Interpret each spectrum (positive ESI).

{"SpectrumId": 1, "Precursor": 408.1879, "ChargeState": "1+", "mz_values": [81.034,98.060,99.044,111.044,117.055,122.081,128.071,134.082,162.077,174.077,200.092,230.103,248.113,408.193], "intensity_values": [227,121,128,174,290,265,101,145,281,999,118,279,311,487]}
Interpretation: Fragments with one fitting formula: 174.077 C7H12NO4+, 162.077 C6H12NO4+, 134.082 C5H12NO3+, 128.071 C6H10NO2+, 122.081 C4H12NO3+, 117.055 C5H9O3+, 111.044 C6H7O2+, 99.044 C5H7O2+, 98.060 C5H8NO+, 81.034 C5H5O+. Elutes at 195 s.

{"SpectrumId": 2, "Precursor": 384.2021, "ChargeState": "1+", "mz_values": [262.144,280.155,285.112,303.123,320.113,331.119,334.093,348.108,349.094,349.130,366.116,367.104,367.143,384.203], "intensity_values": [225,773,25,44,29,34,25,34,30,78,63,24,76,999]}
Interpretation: No annotation. Elutes at 196 s.

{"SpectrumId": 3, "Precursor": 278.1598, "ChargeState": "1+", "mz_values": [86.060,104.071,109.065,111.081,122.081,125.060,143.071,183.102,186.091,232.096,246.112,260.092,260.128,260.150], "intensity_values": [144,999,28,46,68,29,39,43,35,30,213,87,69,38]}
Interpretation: Fragments with one fitting formula: 122.081 C4H12NO3+, 104.071 C4H10NO2+, 86.060 C4H8NO+. Elutes at 201 s.

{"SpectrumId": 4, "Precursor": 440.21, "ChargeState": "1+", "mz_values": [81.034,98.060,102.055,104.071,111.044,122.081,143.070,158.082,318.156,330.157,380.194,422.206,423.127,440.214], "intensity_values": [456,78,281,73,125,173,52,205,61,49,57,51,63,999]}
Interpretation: Fragments with one fitting formula: 158.082 C7H12NO3+, 143.070 C7H11O3+, 122.081 C4H12NO3+, 111.044 C6H7O2+, 104.071 C4H10NO2+, 102.055 C4H8NO2+, 98.060 C5H8NO+, 81.034 C5H5O+. Elutes at 203 s.

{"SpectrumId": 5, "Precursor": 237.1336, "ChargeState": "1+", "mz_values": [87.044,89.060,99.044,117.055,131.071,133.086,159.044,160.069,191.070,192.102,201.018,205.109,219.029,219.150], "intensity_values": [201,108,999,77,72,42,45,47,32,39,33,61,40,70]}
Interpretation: Fragments with one fitting formula: 131.071 C6H11O3+, 117.055 C5H9O3+, 89.060 C4H9O2+, 87.044 C4H7O2+. Elutes at 205 s.

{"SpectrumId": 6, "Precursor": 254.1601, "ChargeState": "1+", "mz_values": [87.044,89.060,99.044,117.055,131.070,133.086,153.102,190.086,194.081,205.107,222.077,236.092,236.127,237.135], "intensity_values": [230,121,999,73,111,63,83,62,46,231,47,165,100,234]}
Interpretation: Fragments with one fitting formula: 153.102 C8H13N2O+, 133.086 C6H13O3+, 89.060 C4H9O2+. Elutes at 205 s.

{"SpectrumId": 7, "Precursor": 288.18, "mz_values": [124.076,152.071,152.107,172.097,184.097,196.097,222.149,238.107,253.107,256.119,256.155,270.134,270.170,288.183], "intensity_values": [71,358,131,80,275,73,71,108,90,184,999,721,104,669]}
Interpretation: Fragments with one fitting formula: 172.097 C8H14NO3+, 152.107 C9H14NO+, 124.076 C7H10NO+. Elutes at 206 s.

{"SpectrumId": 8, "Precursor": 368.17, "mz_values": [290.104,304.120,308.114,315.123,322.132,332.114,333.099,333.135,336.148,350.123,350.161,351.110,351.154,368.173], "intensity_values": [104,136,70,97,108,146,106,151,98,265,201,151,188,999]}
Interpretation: Unassigned. Elutes at 207 s.

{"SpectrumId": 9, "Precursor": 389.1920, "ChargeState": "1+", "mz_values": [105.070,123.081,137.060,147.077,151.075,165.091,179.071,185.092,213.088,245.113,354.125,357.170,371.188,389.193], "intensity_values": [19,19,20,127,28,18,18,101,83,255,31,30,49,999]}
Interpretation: Fragments with one fitting formula: 165.091 C10H13O2+, 147.077 C5H11N2O3+, 137.060 C8H9O2+, 123.081 C8H11O+, 105.070 C8H9+. Elutes at 208 s.

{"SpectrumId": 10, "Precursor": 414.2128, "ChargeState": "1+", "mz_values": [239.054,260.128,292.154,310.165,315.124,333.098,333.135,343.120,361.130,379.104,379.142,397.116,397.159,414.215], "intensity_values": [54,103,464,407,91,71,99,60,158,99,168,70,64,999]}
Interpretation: Unassigned. Elutes at 209 s.

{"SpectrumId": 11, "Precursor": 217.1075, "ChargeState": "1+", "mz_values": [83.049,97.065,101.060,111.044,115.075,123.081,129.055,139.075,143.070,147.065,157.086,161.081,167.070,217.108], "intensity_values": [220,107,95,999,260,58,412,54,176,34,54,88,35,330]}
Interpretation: Fragments with one fitting formula: 161.081 C7H13O4+, 157.086 C8H13O3+, 143.070 C7H11O3+, 129.055 C6H9O3+, 123.081 C8H11O+, 115.075 C6H11O2+, 111.044 C6H7O2+, 101.060 C5H9O2+, 97.065 C6H9O+, 83.049 C5H7O+. Elutes at 212 s.

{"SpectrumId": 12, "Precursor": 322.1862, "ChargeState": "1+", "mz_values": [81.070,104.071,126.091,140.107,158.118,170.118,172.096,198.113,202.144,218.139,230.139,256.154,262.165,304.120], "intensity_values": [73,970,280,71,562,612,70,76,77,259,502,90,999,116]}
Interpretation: Fragments with one fitting formula: 170.118 C9H16NO2+, 158.118 C8H16NO2+, 140.107 C8H14NO+, 126.091 C7H12NO+, 104.071 C4H10NO2+, 81.070 C6H9+. Elutes at 216 s.

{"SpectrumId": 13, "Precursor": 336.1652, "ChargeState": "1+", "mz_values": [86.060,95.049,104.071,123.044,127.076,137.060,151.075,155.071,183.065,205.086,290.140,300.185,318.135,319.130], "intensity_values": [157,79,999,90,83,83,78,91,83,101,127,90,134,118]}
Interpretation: Fragments with one fitting formula: 155.071 C8H11O3+, 137.060 C8H9O2+, 127.076 C7H11O2+, 123.044 C7H7O2+, 104.071 C4H10NO2+, 95.049 C6H7O+, 86.060 C4H8NO+. Elutes at 219 s.

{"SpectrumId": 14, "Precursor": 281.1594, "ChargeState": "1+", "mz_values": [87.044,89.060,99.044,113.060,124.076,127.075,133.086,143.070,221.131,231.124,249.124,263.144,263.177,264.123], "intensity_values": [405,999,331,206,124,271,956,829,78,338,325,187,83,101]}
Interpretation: Fragments with one fitting formula: 133.086 C6H13O3+, 124.076 C7H10NO+, 89.060 C4H9O2+, 87.044 C4H7O2+. Possible markers: 133.086 (polyethylene glycol unit), 89.060 (polyethylene glycol unit). Elutes at 220 s.

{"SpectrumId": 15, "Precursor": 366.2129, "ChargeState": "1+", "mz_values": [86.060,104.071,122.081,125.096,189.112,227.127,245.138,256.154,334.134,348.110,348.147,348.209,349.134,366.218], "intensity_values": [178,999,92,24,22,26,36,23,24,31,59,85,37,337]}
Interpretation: Fragments with one fitting formula: 122.081 C4H12NO3+, 104.071 C4H10NO2+, 86.060 C4H8NO+. Elutes at 221 s.

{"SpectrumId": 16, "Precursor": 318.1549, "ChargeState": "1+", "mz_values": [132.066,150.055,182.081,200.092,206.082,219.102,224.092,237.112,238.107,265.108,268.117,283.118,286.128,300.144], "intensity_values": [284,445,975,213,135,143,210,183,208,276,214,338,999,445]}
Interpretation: Fragments with one fitting formula: 132.066 C5H10NO3+. Elutes at 221 s.

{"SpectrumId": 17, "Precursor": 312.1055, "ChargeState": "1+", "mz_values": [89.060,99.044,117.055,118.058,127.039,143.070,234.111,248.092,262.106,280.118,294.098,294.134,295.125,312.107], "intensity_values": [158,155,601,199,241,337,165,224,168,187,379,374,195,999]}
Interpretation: Fragments with one fitting formula: 143.070 C7H11O3+, 127.039 C6H7O3+, 117.055 C5H9O3+, 99.044 C5H7O2+, 89.060 C4H9O2+. Possible markers: 89.060 (polyethylene glycol unit). Elutes at 222 s.

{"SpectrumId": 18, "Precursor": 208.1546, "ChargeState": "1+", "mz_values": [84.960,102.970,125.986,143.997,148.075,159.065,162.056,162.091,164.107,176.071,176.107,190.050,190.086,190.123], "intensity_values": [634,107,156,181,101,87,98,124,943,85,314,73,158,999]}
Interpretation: No annotation. Elutes at 224 s.

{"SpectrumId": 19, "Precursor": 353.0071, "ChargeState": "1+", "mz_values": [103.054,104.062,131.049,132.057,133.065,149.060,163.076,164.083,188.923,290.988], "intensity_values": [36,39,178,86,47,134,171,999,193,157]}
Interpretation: No confident match or formula. Elutes at 224 s.

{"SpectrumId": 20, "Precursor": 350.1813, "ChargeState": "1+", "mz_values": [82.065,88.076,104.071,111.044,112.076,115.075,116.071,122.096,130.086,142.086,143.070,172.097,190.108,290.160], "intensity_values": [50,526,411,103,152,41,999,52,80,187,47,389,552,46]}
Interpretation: Fragments with one fitting formula: 172.097 C8H14NO3+, 142.086 C7H12NO2+, 130.086 C6H12NO2+, 122.096 C8H12N+, 116.071 C5H10NO2+, 112.076 C6H10NO+, 111.044 C6H7O2+, 104.071 C4H10NO2+, 88.076 C4H10NO+. Elutes at 225 s.

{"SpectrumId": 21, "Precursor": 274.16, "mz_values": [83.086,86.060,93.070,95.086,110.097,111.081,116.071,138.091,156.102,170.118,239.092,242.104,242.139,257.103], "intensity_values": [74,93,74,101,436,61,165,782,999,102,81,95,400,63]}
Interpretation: Fragments with one fitting formula: 170.118 C9H16NO2+, 156.102 C8H14NO2+, 138.091 C8H12NO+, 116.071 C5H10NO2+, 111.081 C7H11O+, 110.097 C7H12N+, 95.086 C7H11+, 93.070 C7H9+, 86.060 C4H8NO+, 83.086 C6H11+. Elutes at 225 s.

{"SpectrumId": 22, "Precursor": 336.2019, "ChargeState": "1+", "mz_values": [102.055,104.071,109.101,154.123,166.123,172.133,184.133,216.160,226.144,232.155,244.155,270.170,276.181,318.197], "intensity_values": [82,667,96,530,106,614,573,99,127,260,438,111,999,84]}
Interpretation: Fragments with one fitting formula: 172.133 C9H18NO2+, 154.123 C9H16NO+, 109.101 C8H13+, 104.071 C4H10NO2+, 102.055 C4H8NO2+. Elutes at 235 s.

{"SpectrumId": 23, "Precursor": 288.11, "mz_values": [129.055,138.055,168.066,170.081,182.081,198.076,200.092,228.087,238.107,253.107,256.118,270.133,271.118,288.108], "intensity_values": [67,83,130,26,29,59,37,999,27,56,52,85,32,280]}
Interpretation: Fragments with one fitting formula: 168.066 C8H10NO3+, 138.055 C7H8NO2+, 129.055 C6H9O3+. Elutes at 235 s.

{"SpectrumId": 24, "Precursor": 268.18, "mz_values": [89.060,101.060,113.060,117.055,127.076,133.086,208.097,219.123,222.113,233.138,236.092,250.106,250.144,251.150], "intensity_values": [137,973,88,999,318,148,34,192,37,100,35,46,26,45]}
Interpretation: Fragments with one fitting formula: 89.060 C4H9O2+. Elutes at 242 s.

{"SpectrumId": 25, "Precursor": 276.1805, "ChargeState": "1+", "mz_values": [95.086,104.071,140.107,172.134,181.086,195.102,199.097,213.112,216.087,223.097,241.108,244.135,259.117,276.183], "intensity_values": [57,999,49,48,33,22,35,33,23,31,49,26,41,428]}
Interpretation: Fragments with one fitting formula: 104.071 C4H10NO2+, 95.086 C7H11+. Elutes at 245 s.

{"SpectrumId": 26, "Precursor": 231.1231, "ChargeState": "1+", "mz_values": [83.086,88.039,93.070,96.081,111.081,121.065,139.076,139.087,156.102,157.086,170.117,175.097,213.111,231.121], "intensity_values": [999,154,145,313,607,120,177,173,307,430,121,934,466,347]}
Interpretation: Fragments with one fitting formula: 170.117 C9H16NO2+, 157.086 C8H13O3+, 156.102 C8H14NO2+, 139.087 C7H11N2O+, 139.076 C8H11O2+, 111.081 C7H11O+, 96.081 C6H10N+, 93.070 C7H9+, 83.086 C6H11+. Elutes at 251 s.

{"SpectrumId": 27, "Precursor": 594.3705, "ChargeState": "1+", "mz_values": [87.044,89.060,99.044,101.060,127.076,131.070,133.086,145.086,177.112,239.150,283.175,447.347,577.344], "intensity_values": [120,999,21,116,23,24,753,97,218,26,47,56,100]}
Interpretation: Fragments with one fitting formula: 145.086 C7H13O3+, 133.086 C6H13O3+, 101.060 C5H9O2+, 89.060 C4H9O2+, 87.044 C4H7O2+. Possible markers: 133.086 (polyethylene glycol unit), 89.060 (polyethylene glycol unit). Elutes at 252 s.

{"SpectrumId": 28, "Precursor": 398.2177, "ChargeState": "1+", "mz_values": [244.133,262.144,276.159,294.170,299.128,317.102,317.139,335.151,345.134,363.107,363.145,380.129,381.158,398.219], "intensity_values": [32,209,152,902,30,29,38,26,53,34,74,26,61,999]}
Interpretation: No annotation. Elutes at 257 s.

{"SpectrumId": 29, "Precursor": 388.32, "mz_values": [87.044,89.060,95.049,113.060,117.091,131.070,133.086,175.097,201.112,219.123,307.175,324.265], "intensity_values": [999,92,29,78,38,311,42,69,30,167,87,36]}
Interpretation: Fragments with one fitting formula: 131.070 C6H11O3+, 113.060 C6H9O2+, 89.060 C4H9O2+, 87.044 C4H7O2+. Elutes at 257 s.

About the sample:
Source given for the study: environmental samples
Instrument: Q Exactive
Setting: coral reef, Moorea
Extract: solid-phase extraction (PPL)
Material: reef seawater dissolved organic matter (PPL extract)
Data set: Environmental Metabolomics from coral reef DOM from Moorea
